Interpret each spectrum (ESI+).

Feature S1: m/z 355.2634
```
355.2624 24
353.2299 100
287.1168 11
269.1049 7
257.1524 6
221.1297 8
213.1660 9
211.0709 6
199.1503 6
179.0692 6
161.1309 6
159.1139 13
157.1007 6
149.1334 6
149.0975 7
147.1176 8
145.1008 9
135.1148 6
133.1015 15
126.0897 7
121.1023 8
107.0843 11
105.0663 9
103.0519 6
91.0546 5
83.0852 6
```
Tentative composition C24H35O2+. Some main peaks are unassigned, so the spectrum may be mixed. RT = 5.2 min

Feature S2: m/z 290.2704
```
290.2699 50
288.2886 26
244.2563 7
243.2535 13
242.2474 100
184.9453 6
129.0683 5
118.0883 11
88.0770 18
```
Tentative composition C16H36NO3+. A better scan would help confirm this. RT = 5.9 min.
Structure candidates for C16H35NO3 [M+H]+, most likely first: N,N-bis(2-hydroxyethyl)dodecan-1-amine oxide, CCCCCCCCCCCC[N+]([O-])(CCO)CCO 0.30; none of these 0.70
Peak formulas, by exact mass: m/z 242.2474 C15H32NO+ (loss of CH4O2); m/z 290.2699 C16H36NO3+ (precursor)

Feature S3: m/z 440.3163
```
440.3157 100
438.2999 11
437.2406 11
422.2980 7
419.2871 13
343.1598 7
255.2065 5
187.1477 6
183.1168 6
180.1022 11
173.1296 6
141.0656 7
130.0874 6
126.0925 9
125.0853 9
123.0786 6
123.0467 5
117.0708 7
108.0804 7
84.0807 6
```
Tentative composition C28H42NO3+. RT = 5.5 min

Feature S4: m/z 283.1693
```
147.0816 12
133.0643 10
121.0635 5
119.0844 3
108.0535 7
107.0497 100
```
Formula candidates: C19H23O2+ (33% of fragment height). If right, neutral C19H22O2, [M+H]+. If C19H23O2+: main product ions: 147.0816 C10H11O+, 133.0643 C9H9O+, 107.0497 C7H7O+. RT = 5.5 min

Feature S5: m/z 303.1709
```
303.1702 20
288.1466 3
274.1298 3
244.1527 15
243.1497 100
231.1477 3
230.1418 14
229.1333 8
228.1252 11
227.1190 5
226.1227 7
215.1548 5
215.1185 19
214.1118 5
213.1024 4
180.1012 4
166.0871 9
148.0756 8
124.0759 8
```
Tentatively CCC1=C(C)C(=O)NC1=Cc1[nH]c(C)c(CCC(=O)O)c1C or a related isomer (C17H22N2O3, [M+H]+). Class: Tetrapyrroles and derivatives. RT = 5.4 min.
Structure candidates for C17H22N2O3 [M+H]+, most likely first: CCC1=C(C)C(=O)NC1=Cc1[nH]c(C)c(CCC(=O)O)c1C 0.20; CCC1=C(CC)C(=Cc2[nH]cc(CCC(=O)O)c2C)NC1=O 0.04; CCC1=C(C)C(=O)NC1=Cc1cc(C)c(CCCC(=O)O)[nH]1 0.03; none of these 0.73
Peak formulas, by exact mass: m/z 124.0759 C7H10NO+; m/z 148.0756 C9H10NO+; m/z 166.0871 C9H12NO2+; m/z 215.1185 C13H15N2O+ (loss of C4H8O2); m/z 215.1548 C14H19N2+ (loss of C3H4O3); m/z 226.1227 C15H16NO+ (loss of C2H7NO2); m/z 227.1190 C14H15N2O+ (loss of C3H8O2); m/z 228.1252 C14H16N2O+•; m/z 229.1333 C14H17N2O+ (loss of C3H6O2); m/z 230.1418 C14H18N2O+•; m/z 243.1497 C15H19N2O+ (loss of C2H4O2); m/z 303.1702 C17H23N2O3+ (precursor)

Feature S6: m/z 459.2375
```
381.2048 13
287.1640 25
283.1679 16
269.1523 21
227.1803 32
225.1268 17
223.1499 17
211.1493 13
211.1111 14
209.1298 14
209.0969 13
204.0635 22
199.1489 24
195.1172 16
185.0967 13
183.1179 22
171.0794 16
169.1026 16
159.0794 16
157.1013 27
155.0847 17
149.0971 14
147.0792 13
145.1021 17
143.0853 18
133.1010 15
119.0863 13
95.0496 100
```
Small ions: 157.1013 C12H13+, 149.0971 C10H13O+, 145.1021 C11H13+, 143.0853 C11H11+, 133.1010 C10H13+, 119.0863 C9H11+, 95.0496 C6H7O+. RT = 5.0 min

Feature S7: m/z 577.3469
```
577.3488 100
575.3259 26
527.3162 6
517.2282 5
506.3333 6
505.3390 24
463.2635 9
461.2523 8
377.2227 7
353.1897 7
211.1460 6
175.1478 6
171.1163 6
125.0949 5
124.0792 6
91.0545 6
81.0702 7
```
Small ions: 91.0545 C7H7+, 81.0702 C6H9+. Possible markers: 91.0545 (benzyl or tropylium). RT = 5.9 min

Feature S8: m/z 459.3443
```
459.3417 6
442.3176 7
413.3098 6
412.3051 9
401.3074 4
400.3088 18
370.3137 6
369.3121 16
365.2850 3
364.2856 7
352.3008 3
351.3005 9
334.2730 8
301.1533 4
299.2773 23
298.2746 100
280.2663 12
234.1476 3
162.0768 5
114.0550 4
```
Tentative composition C24H47N2O6+. RT = 5.7 min.
Peak formulas, by exact mass: m/z 162.0768 C6H12NO4+; m/z 298.2746 C18H36NO2+; m/z 351.3005 C21H39N2O2+; m/z 364.2856 C22H38NO3+ (loss of C2H9NO3); m/z 369.3121 C21H41N2O3+ (loss of C3H6O3); m/z 412.3051 C23H42NO5+ (loss of CH5NO); m/z 442.3176 C24H44NO6+ (loss of NH3); m/z 459.3417 C24H47N2O6+ (precursor)

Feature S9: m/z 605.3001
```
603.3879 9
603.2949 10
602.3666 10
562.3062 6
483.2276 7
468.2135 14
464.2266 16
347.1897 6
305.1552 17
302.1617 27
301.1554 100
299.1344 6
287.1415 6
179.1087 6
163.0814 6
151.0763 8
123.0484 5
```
C33H41N4O7+; most likely C33H40N4O7 as [M+H]+. No structure assigned. A better scan would help confirm this. RT = 5.8 min.
Peak formulas, by exact mass: m/z 151.0763 C9H11O2+; m/z 299.1344 C12H19N4O5+; m/z 301.1554 C17H21N2O3+; m/z 305.1552 C21H21O2+; m/z 464.2266 C22H32N4O7+•; m/z 468.2135 C25H30N3O6+; m/z 483.2276 C30H31N2O4+

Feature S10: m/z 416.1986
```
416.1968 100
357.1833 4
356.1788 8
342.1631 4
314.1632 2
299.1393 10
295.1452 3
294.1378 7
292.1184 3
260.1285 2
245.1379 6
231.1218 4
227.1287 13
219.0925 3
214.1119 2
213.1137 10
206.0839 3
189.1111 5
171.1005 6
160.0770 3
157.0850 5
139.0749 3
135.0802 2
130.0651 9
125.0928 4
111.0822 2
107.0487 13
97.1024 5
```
Neutral losses: C2H4O2 to 356.1788. Small ions: 130.0651 C9H8N+. Possible markers: 130.0651 (indole methylene). RT = 5.2 min

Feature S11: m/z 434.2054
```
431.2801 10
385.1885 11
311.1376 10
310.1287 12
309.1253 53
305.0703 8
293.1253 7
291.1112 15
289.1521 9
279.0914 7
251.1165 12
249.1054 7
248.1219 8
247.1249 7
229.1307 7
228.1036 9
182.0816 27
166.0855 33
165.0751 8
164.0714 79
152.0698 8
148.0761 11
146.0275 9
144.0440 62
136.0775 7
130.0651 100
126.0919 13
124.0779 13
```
Tentative composition C25H28N3O4+. A better scan would help confirm this. RT = 5.1 min.
Peak formulas, by exact mass: m/z 126.0919 C7H12NO+; m/z 130.0651 C9H8N+; m/z 144.0440 C9H6NO+; m/z 148.0761 C9H10NO+; m/z 164.0714 C9H10NO2+; m/z 182.0816 C9H12NO3+; m/z 251.1165 C13H17NO4+•; m/z 309.1253 C18H17N2O3+

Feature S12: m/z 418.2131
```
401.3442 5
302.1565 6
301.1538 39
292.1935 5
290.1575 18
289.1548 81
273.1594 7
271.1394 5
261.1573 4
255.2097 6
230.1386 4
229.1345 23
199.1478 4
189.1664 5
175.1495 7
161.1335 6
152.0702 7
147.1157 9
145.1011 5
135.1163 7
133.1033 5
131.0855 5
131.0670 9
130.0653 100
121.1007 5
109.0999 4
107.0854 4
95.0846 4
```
C25H28N3O3+; most likely C25H27N3O3 as [M+H]+. No structure assigned. RT = 6.0 min.
Peak formulas, by exact mass: m/z 121.1007 C9H13+; m/z 130.0653 C9H8N+; m/z 131.0855 C10H11+; m/z 135.1163 C10H15+; m/z 145.1011 C11H13+; m/z 152.0702 C8H10NO2+; m/z 161.1335 C12H17+; m/z 175.1495 C13H19+; m/z 199.1478 C15H19+; m/z 229.1345 C14H17N2O+; m/z 273.1594 C16H21N2O2+; m/z 289.1548 C16H21N2O3+

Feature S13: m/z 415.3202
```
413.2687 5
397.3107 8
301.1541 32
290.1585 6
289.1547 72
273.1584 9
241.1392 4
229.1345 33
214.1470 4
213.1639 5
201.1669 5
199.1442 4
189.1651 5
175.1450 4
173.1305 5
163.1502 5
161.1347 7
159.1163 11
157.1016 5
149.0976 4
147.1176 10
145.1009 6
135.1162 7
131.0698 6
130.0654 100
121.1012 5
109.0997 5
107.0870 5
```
Tentative composition C27H43O3+. A better scan would help confirm this. Some main peaks are unassigned, so the spectrum may be mixed. RT = 6.0 min

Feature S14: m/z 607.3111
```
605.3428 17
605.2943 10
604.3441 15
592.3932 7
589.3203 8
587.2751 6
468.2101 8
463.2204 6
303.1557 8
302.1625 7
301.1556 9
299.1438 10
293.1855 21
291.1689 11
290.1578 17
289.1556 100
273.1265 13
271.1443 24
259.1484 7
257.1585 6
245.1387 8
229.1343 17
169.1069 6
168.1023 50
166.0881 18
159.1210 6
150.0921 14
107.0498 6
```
Tentative composition C33H43N4O7+. RT = 5.6 min.
Peak formulas, by exact mass: m/z 107.0498 C7H7O+; m/z 150.0921 C9H12NO+; m/z 168.1023 C9H14NO2+; m/z 229.1343 C14H17N2O+; m/z 245.1387 C12H21O5+; m/z 259.1484 C20H19+; m/z 271.1443 C16H19N2O2+; m/z 273.1265 C18H15N3+•; m/z 289.1556 C16H21N2O3+; m/z 293.1855 C16H25N2O3+; m/z 299.1438 C22H19O+; m/z 301.1556 C17H21N2O3+; m/z 303.1557 C13H23N2O6+; m/z 463.2204 C22H31N4O7+

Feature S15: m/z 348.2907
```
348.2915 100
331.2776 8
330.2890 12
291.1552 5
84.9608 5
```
Tentative composition C22H38NO2+. RT = 6.0 min

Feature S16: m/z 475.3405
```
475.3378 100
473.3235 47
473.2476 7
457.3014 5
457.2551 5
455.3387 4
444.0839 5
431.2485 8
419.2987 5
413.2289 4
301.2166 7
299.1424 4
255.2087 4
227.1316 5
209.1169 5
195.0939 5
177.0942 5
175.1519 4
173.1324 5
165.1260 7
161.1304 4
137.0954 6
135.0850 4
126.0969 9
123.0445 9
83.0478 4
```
Tentative composition C27H48NaO5+. This ion alone may not settle the call. RT = 5.9 min

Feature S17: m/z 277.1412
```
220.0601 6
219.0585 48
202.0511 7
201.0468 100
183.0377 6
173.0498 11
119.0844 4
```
The ion is C14H22NaO4+. This ion alone may not settle the call. Some main peaks are unassigned, so the spectrum may be mixed. RT = 5.6 min

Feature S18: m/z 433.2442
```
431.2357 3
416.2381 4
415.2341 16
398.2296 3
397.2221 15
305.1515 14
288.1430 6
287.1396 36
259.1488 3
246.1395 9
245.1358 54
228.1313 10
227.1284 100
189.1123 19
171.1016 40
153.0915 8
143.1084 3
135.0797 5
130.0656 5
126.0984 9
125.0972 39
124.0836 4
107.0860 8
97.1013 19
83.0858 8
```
Tentative composition C21H37O9+. RT = 5.4 min.
Peak formulas, by exact mass: m/z 83.0858 C6H11+; m/z 97.1013 C7H13+; m/z 107.0860 C8H11+; m/z 125.0972 C8H13O+; m/z 153.0915 C9H13O2+; m/z 171.1016 C9H15O3+; m/z 189.1123 C9H17O4+; m/z 227.1284 C12H19O4+; m/z 397.2221 C21H33O7+ (loss of 2 H2O); m/z 415.2341 C21H35O8+ (loss of H2O)

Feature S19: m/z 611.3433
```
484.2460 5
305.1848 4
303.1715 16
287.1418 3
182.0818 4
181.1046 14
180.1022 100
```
C33H47N4O7+; most likely C33H46N4O7 as [M+H]+. No structure assigned. Class: Tetrapyrroles and derivatives. RT = 5.1 min.
Peak formulas, by exact mass: m/z 180.1022 C10H14NO2+; m/z 182.0818 C9H12NO3+; m/z 303.1715 C17H23N2O3+; m/z 484.2460 C26H34N3O6+

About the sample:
Organism: Homo sapiens
MS platform: maXis
Study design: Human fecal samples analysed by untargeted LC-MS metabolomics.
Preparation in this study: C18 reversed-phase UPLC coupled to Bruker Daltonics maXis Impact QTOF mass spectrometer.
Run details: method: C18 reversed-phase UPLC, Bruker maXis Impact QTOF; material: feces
Project: ONR - Human- QTOF
